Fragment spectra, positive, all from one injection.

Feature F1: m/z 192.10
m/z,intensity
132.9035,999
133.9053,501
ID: Likely inorganic or metal-containing ion. A better scan would help confirm this. RT = 10.2 min

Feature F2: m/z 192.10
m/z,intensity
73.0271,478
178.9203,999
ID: Likely inorganic or metal-containing ion. A better scan would help confirm this. RT = 10.2 min

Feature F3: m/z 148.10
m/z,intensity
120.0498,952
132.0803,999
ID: Likely inorganic or metal-containing ion. A better scan would help confirm this. RT = 10.8 min

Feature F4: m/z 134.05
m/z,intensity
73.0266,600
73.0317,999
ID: Likely inorganic or metal-containing ion. A better scan would help confirm this. RT = 10.9 min

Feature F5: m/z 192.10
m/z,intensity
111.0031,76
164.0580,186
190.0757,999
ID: Likely inorganic or metal-containing ion. A better scan would help confirm this. RT = 10.6 min

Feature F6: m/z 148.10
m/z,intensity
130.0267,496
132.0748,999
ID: Likely inorganic or metal-containing ion. A better scan would help confirm this. RT = 10.9 min

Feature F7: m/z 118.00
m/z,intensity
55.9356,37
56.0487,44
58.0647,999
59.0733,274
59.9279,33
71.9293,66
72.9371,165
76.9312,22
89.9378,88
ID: Likely inorganic or metal-containing ion. A better scan would help confirm this. RT = 10.4 min

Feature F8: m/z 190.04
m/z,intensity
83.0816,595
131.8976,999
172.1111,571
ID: Likely inorganic or metal-containing ion. A better scan would help confirm this. RT = 10.8 min

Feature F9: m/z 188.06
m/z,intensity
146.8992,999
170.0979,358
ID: Likely inorganic or metal-containing ion. A better scan would help confirm this. RT = 10.8 min

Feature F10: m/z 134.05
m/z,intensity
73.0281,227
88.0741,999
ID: Likely inorganic or metal-containing ion. A better scan would help confirm this. RT = 10.7 min

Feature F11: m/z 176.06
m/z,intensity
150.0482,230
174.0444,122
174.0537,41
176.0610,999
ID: Likely inorganic or metal-containing ion. A better scan would help confirm this. RT = 10.5 min

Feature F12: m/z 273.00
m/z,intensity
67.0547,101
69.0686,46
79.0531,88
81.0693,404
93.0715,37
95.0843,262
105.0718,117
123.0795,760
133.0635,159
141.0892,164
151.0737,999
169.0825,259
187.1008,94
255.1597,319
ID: Likely inorganic or metal-containing ion. A better scan would help confirm this. RT = 10.4 min

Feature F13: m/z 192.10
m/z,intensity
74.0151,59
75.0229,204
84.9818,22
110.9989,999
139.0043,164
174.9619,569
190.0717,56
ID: Likely inorganic or metal-containing ion. A better scan would help confirm this. RT = 10.5 min

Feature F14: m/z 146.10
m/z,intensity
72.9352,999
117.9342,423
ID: Likely inorganic or metal-containing ion. A better scan would help confirm this. RT = 10.9 min

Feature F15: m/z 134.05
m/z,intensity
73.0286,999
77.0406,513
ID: Likely inorganic or metal-containing ion. A better scan would help confirm this. RT = 10.8 min

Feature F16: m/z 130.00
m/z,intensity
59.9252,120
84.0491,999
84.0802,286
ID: Likely inorganic or metal-containing ion. A better scan would help confirm this. RT = 10.4 min

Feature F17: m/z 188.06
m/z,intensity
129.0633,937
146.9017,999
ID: Likely inorganic or metal-containing ion. A better scan would help confirm this. RT = 10.5 min

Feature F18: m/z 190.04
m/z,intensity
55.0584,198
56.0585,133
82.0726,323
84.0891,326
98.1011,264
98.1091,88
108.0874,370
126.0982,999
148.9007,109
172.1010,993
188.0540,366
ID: Likely inorganic or metal-containing ion. A better scan would help confirm this. RT = 10.7 min

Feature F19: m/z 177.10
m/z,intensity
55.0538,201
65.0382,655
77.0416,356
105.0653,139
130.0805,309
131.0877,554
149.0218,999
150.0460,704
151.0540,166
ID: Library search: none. No formula scored well. By mass alone: 65.0382 C5H5+, 55.0538 C4H7+. RT = 10.4 min

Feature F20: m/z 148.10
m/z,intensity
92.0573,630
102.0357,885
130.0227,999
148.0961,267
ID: Likely inorganic or metal-containing ion. A better scan would help confirm this. RT = 10.2 min

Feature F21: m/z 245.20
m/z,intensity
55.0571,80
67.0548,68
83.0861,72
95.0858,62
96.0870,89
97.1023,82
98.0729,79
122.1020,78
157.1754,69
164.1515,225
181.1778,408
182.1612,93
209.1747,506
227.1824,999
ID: Likely inorganic or metal-containing ion. A better scan would help confirm this. RT = 10.4 min

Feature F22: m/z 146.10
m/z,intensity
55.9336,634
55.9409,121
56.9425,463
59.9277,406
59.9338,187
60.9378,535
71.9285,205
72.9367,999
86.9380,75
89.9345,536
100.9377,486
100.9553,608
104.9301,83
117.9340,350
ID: Likely inorganic or metal-containing ion. RT = 10.2 min

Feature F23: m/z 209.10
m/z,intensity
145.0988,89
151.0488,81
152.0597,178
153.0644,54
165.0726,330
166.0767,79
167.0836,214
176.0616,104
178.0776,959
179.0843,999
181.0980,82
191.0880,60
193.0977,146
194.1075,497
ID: Likely inorganic or metal-containing ion. A better scan would help confirm this. RT = 10.7 min

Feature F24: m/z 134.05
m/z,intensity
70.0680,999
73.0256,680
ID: Likely inorganic or metal-containing ion. A better scan would help confirm this. RT = 10.7 min

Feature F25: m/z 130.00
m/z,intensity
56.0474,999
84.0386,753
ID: Likely inorganic or metal-containing ion. A better scan would help confirm this. RT = 10.7 min

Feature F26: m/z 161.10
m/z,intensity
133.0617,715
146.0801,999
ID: Likely inorganic or metal-containing ion. A better scan would help confirm this. RT = 10.7 min

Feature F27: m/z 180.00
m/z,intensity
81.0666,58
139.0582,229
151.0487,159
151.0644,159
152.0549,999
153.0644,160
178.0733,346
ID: Likely inorganic or metal-containing ion. A better scan would help confirm this. RT = 10.4 min

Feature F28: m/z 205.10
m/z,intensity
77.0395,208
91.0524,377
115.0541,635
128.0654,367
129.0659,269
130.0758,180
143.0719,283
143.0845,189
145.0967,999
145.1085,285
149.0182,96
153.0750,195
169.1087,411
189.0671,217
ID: Likely inorganic or metal-containing ion. A better scan would help confirm this. RT = 10.9 min

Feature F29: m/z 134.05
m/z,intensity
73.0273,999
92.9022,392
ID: Likely inorganic or metal-containing ion. A better scan would help confirm this. RT = 10.3 min

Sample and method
Sample origin: Mus musculus
Instrument: ABI Sciex 5600 TripleTOF
Preparation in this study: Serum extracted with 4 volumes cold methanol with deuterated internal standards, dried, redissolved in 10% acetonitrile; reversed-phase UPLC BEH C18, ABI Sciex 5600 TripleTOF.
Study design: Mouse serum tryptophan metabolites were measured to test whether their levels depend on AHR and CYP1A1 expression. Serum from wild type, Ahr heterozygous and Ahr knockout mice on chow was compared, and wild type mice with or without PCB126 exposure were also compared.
This injection: material: serum; treatment: none (chow diet); genotype: Ahr heterozygous (Ahr+/-); chromatography: Reversed phase; ACQUITY UPLC BEH C18 (100 x 2.1mm,1.7um)
Dataset: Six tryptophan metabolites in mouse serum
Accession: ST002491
